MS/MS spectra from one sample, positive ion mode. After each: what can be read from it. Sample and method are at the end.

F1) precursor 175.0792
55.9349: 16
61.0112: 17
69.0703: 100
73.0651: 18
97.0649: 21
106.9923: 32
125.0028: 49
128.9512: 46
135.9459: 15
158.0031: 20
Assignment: Ion formula probably C8H15O2S+. The call may need more than this one scan. Some main peaks are unassigned, so the spectrum may be mixed. Observed at 2.1 min.

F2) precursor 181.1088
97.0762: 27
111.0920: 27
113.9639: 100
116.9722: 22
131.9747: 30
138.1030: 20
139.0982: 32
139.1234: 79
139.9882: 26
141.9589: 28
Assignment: Composition C8H13N4O+; not identified further. Another ion of the same compound would help confirm this. Some main peaks are unassigned, so the spectrum may be mixed. Observed at 7.4 min.

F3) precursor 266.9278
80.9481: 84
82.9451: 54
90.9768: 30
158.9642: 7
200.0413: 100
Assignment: Likely inorganic or metal-containing ion. This scan alone may not settle the call. (p = 0.78). Observed at 0.2 min.

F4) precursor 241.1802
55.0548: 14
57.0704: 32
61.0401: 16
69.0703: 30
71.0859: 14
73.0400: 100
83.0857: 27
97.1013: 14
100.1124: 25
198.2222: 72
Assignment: Ion formula probably C14H25O3+. Observed at 4.5 min.

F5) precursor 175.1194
60.0562: 57
70.0655: 100 C4H8N+
116.0709: 67 C5H10NO2+ loss of CH5N3
125.0029: 27
128.9510: 25
133.9270: 27
151.9375: 44
158.0926: 22 C6H12N3O2+ loss of NH3
159.0766: 27
175.1194: 77 precursor
Assignment: Likely Arginine, NC(N)=NCCCC(N)C(=O)O (C6H14N4O2, [M+H]+). (p = 0.83). Observed at 0.6 min.
Candidates for C6H14N4O2 [M+H]+, with the chance of each: Arginine, NC(N)=NCCCC(N)C(=O)O (83%); something else (17%)

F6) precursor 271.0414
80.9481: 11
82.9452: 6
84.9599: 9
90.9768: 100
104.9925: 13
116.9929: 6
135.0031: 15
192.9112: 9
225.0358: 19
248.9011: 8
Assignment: Likely inorganic or metal-containing ion. (p = 0.80). Observed at 0.7 min.

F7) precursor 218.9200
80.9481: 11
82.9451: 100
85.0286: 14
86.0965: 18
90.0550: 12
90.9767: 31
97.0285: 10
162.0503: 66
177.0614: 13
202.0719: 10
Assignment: No annotation. Observed at 0.3 min.

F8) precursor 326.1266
80.9481: 55
82.9451: 20
87.0443: 11 C4H7O2+
119.0165: 11 C4H7O2S+
147.0478: 100 C6H11O2S+
149.0187: 25
191.0406: 14 C10H9NOS+•
242.0852: 16 C11H16NO3S+ loss of CH8O4
308.1165: 33 C12H22NO6S+ loss of H2O
326.1281: 12 precursor
Assignment: Ion C12H24NO7S+, likely [M+H]+ of C12H23NO7S; structure open. (p = 0.79). Observed at 0.4 min.

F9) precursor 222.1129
58.0657: 31 C3H8N+
60.0812: 16 C3H10N+
79.0545: 20 C6H7+
93.0700: 81 C7H9+
113.9640: 33
121.0651: 52 C8H9O+
141.9590: 37
155.9747: 15
159.9693: 19
165.0549: 100 C9H9O3+ loss of C3H7N
Assignment: Ion C12H16NO3+, likely [M+H]+ of C12H15NO3; structure open. (p = 0.78). Observed at 3.6 min.

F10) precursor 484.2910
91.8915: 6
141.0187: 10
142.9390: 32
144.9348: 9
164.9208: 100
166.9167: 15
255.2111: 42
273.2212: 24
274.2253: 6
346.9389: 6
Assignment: Composition C25H42NO8+; not identified further. This scan alone may not settle the call. Some main peaks are unassigned, so the spectrum may be mixed. Observed at 4.0 min.

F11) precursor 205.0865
57.0703: 6 C4H9+
62.0120: 4
70.8889: 5
80.9481: 18
90.9769: 13
92.8979: 5
114.9495: 5
149.0236: 100 C8H5O3+ loss of C4H8
150.0269: 11
197.8204: 5
Assignment: Composition C12H13O3+; not identified further. (p = 0.97). Observed at 5.8 min.
Candidates for C12H14O4 [M+H-H2O]+, with the chance of each: Diethyl phthalate, CCOC(=O)c1ccccc1C(=O)OCC (30%); Monobutyl phthalate, CCCCOC(=O)c1ccccc1C(=O)O (6%); something else (64%)

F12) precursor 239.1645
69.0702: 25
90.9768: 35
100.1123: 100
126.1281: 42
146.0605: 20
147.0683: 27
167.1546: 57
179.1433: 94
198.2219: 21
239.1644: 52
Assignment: Ion formula probably C14H23O3+. Some main peaks are unassigned, so the spectrum may be mixed. Observed at 5.4 min.

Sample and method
Organism: Homo sapiens
Instrument: Q Exactive
Material: serum
Dataset: U19 T1000 Serum Untargeted Metabolomics
Repository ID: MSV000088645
